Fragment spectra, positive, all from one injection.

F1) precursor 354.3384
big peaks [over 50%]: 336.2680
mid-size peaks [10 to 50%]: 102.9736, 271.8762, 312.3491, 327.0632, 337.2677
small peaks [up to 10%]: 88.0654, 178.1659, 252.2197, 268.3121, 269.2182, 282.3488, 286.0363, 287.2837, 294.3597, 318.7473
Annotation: Tentative composition C22H44NO2+. This scan alone may not settle the call. Much of the strong signal is not assigned to this ion. Retention time: 1842 s.

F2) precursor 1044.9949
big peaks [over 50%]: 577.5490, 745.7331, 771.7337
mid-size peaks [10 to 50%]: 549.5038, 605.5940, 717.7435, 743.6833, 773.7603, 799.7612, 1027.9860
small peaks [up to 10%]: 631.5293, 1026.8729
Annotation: Tentative composition C67H130NO6+. Likely class: Glycerolipids. (p = 0.75). Retention time: 1859 s.
Annotated peaks: 799.7612 C53H99O4+; 743.6833 C48H89NO4+•

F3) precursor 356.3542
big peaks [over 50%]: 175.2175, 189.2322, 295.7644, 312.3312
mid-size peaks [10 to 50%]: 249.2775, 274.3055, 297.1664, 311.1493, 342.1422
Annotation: The ion is C22H46NO2+. Retention time: 1839 s.

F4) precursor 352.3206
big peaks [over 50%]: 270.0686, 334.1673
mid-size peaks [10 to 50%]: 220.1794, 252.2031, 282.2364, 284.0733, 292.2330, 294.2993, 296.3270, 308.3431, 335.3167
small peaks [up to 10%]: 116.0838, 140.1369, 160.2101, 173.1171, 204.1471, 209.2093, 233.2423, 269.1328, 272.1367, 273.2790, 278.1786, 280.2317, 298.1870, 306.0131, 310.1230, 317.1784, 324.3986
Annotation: Tentative composition C20H43NNaO2+. Another ion of the same compound would help confirm this. Much of the strong signal is not assigned to this ion. Retention time: 1885 s.

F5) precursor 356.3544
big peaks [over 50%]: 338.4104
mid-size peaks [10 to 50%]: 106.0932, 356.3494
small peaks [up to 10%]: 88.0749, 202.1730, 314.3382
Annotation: The ion is C22H46NO2+. This scan alone may not settle the call. Much of the strong signal is not assigned to this ion. Retention time: 1867 s.

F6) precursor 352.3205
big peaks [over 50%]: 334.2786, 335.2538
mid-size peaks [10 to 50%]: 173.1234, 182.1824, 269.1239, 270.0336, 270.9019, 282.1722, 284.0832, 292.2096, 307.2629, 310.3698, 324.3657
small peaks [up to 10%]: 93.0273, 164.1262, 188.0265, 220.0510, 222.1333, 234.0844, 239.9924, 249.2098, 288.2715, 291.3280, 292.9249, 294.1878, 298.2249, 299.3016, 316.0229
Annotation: Tentative composition C20H43NNaO2+. Another ion of the same compound would help confirm this. Much of the strong signal is not assigned to this ion. Retention time: 1846 s.

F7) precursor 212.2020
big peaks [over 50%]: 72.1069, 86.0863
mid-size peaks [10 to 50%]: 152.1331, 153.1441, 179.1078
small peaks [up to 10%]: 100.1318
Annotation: Tentative composition C13H26NO+. This scan alone may not settle the call. Much of the strong signal is not assigned to this ion. Retention time: 1865 s.

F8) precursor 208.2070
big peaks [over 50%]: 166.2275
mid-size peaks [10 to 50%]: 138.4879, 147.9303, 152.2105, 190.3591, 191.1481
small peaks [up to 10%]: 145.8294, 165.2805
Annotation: Tentative composition C14H26N+. Much of the strong signal is not assigned to this ion. Retention time: 1857 s.

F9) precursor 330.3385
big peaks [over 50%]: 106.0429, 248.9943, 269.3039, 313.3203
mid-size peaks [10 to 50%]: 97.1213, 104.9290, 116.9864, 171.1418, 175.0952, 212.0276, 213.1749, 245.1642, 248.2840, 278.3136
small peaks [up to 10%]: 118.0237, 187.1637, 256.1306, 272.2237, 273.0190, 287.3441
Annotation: Tentative composition C20H44NO2+. Much of the strong signal is not assigned to this ion. Retention time: 1878 s.

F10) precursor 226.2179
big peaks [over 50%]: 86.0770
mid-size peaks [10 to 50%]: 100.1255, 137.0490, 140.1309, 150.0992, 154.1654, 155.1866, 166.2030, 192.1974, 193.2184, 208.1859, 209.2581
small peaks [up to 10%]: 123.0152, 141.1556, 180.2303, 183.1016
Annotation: Tentative composition C14H28NO+. This scan alone may not settle the call. Much of the strong signal is not assigned to this ion. Retention time: 1843 s.

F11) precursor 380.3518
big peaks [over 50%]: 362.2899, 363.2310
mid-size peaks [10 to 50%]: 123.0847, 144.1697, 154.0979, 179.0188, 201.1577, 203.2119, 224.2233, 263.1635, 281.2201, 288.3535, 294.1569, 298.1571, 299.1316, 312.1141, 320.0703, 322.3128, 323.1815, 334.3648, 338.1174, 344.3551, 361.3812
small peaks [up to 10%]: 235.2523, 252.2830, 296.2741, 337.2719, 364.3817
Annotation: The ion is C22H47NNaO2+. Another ion of the same compound would help confirm this. Retention time: 1873 s.

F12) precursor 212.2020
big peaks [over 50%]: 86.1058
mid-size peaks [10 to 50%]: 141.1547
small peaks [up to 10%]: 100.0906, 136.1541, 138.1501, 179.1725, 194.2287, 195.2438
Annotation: Tentative composition C13H26NO+. Much of the strong signal is not assigned to this ion. Retention time: 1836 s.

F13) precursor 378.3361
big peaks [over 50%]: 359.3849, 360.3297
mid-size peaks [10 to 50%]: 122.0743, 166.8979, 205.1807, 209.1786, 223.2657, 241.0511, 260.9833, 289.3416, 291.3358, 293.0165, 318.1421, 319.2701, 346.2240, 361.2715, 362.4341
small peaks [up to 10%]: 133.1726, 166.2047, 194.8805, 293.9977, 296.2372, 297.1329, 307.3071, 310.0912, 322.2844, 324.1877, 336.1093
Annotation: The ion is C22H45NNaO2+. Another ion of the same compound would help confirm this. Much of the strong signal is not assigned to this ion. Retention time: 1889 s.

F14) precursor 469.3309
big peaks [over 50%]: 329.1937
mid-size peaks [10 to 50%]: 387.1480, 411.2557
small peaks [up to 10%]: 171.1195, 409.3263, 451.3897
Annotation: Tentative composition C28H46NaO4+. This scan alone may not settle the call. Much of the strong signal is not assigned to this ion. Retention time: 1851 s.

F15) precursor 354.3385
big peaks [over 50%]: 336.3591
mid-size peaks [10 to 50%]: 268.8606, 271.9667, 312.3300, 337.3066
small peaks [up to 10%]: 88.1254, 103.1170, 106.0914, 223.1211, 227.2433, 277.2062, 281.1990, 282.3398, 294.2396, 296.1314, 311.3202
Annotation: Tentative composition C22H44NO2+. Much of the strong signal is not assigned to this ion. Retention time: 1874 s.

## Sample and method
Organism: Homo sapiens
Acquired on: LTQ Orbitrap Velos
Preparation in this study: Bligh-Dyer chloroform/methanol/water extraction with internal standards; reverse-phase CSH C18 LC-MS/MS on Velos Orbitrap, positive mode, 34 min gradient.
Treatment: viral protein NSP8 plasmid
Strain: HEK293T
Time: 48 h
Material: cells
Title: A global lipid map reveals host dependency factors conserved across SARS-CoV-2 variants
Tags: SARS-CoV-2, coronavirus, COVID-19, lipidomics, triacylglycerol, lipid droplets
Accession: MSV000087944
